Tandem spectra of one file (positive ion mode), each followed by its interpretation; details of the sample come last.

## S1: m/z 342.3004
69.0702  95 [C5H9+]; 84.0809  181 [C5H10N+]; 86.0965  635 [C5H12N+]; 89.0597  178; 105.0337  680 [C7H5O+]; 112.0758  196 [C6H10NO+]; 133.0863  117; 135.0444  548; 163.0754  1000; 164.0792  102
Result: Ion formula probably C20H40NO3+. (p = 0.63). Observed at 5.9 min.

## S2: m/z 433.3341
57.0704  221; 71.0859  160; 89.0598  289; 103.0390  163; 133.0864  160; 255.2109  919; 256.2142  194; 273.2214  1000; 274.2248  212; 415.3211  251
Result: Small ions: 133.0864 C6H13O3+, 103.0390 C4H7O3+, 89.0598 C4H9O2+, 71.0859 C5H11+, 57.0704 C4H9+. Possible markers: 133.0864 (polyethylene glycol unit), 89.0598 (polyethylene glycol unit). Observed at 5.9 min.

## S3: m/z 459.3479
71.0858  96 [C5H11+]; 89.0597  154; 97.0650  100 [C6H9O+]; 107.0856  68 [C8H11+]; 121.0651  119 [C8H9O+]; 133.0862  85; 141.0914  151 [C8H13O2+]; 149.1327  66 [C11H17+]; 165.0912  1000 [C10H13O2+]; 166.0945  122
Result: Ion C29H47O4+, likely [M+H]+ of C29H46O4; structure open. (p = 0.81). Observed at 5.9 min.

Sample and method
Sample origin: Homo sapiens
Acquired on: Q Exactive
Study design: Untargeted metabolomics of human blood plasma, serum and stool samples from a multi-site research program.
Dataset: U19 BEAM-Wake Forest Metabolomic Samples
Tags: Serum, Plasma, Fecal
Accession: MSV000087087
